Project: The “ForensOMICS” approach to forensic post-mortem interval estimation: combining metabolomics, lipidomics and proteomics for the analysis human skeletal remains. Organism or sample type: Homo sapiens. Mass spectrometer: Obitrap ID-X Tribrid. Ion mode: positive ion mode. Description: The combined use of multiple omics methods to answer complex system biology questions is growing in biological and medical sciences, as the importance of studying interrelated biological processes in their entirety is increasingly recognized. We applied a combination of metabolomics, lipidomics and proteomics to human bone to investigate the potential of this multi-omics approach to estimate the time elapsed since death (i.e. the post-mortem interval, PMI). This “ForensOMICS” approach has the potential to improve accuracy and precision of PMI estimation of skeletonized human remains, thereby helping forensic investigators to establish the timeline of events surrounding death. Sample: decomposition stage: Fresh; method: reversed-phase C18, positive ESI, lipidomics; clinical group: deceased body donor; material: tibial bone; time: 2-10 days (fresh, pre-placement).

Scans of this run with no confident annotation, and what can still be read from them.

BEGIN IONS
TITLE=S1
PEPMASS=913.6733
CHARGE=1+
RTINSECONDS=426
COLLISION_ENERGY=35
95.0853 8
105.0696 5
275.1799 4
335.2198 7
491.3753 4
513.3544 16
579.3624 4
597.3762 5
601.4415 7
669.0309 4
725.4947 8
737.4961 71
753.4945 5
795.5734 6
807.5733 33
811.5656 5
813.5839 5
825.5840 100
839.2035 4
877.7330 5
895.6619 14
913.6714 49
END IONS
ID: Precursor loses H2O to 895.6619. Fragments with one fitting formula: 105.0696 C8H9+, 95.0853 C7H11+.

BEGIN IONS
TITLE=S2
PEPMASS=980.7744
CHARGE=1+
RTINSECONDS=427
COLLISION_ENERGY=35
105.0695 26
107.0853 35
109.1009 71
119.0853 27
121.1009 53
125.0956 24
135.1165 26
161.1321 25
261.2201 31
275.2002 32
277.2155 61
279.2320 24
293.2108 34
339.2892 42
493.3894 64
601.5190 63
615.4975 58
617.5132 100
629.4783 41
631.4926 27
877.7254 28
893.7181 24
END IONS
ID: Fragments with one fitting formula: 135.1165 C10H15+, 121.1009 C9H13+, 119.0853 C9H11+, 109.1009 C8H13+, 107.0853 C8H11+.

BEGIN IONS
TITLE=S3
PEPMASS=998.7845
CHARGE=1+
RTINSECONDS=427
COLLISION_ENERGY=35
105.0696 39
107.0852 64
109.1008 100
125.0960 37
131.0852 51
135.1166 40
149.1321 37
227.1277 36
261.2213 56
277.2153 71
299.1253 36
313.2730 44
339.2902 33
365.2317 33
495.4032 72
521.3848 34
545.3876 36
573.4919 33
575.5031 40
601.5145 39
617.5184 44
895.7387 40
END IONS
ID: Likely siloxane background ion. This scan alone may not settle the call. Estimated probability 0.93.

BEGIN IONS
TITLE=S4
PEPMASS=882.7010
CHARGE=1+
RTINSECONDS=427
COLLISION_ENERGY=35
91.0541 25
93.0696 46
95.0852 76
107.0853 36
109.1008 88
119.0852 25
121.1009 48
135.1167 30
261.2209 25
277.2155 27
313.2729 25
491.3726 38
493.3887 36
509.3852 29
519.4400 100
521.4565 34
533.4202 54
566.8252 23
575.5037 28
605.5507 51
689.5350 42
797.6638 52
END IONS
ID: Fragments with one fitting formula: 121.1009 C9H13+, 109.1008 C8H13+, 107.0853 C8H11+, 95.0852 C7H11+, 93.0696 C7H9+.

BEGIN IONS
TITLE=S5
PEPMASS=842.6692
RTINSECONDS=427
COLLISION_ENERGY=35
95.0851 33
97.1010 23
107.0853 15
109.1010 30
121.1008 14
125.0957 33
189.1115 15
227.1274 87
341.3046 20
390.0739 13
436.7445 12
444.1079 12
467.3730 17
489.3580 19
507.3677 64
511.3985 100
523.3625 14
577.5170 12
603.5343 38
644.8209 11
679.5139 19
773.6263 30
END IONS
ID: Fragments with one fitting formula: 125.0957 C8H13O+, 109.1010 C8H13+, 107.0853 C8H11+, 97.1010 C7H13+, 95.0851 C7H11+.

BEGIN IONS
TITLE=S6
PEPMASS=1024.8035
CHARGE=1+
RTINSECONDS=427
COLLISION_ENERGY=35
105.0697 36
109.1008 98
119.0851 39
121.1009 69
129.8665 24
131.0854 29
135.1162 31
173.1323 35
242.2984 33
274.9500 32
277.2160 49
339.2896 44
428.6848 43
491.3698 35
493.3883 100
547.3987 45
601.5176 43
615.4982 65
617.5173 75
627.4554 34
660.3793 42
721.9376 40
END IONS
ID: Fragments with one fitting formula: 173.1323 C13H17+, 121.1009 C9H13+, 119.0851 C9H11+, 109.1008 C8H13+, 105.0697 C8H9+.

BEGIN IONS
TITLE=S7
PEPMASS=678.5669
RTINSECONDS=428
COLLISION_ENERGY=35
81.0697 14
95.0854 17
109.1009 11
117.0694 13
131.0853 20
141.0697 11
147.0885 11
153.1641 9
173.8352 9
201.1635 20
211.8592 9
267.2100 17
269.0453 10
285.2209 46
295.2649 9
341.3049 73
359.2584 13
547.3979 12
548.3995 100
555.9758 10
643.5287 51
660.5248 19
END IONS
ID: Precursor loses H2O + NH3 to 643.5287. Tentative composition C41H76NO6+. This scan alone may not settle the call. Estimated probability 0.71.

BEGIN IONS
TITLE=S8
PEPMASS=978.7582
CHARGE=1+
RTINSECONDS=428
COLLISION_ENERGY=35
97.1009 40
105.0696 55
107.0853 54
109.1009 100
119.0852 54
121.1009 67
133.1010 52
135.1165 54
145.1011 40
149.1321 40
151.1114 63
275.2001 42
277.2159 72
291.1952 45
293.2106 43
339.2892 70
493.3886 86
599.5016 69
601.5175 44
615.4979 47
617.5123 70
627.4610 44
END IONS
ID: Fragments with one fitting formula: 151.1114 C10H15O+, 121.1009 C9H13+, 119.0852 C9H11+, 109.1009 C8H13+, 105.0696 C8H9+.
